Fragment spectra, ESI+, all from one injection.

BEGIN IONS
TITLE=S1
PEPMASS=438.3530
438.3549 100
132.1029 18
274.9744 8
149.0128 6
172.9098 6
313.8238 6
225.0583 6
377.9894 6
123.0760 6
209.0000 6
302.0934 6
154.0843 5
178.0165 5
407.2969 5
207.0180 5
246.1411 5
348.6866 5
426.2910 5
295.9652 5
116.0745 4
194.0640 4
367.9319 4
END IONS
Ion formula probably C24H49NNaO4+. Another ion of the same compound would help confirm this. tR 5.2 min.

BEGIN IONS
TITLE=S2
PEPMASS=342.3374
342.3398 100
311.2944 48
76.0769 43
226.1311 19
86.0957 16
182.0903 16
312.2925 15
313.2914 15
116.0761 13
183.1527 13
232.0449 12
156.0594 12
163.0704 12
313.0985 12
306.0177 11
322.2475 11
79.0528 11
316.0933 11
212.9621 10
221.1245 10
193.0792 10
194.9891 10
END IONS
Ion formula probably C21H44NO2+. tR 5.3 min.

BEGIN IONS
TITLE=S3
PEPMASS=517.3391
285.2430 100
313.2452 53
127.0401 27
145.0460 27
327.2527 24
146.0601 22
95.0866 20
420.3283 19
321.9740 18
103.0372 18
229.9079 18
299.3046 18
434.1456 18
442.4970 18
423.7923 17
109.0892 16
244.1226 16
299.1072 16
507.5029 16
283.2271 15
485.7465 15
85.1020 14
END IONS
Small ions: 95.0866 C7H11+, 85.1020 C6H13+. tR 5.4 min.

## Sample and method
Organism listed for the study: Homo sapiens
Instrument: maXis
Preparation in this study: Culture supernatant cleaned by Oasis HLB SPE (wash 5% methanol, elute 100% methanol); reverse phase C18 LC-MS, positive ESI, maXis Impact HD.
Material: culture supernatant
Medium: tryptic soy broth
Extract: SPE, 100% methanol elution
Method: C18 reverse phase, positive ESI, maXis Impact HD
Setting: anaerobic
Title: HMP cultures full set
